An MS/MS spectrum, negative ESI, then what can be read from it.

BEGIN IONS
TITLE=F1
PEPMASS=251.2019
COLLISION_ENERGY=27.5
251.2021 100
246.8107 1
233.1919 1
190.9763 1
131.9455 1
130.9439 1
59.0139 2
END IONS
Ion formula probably C16H27O2-.

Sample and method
Species named by the depositors: Prunus persica
Acquired on: Q Exactive
Dataset: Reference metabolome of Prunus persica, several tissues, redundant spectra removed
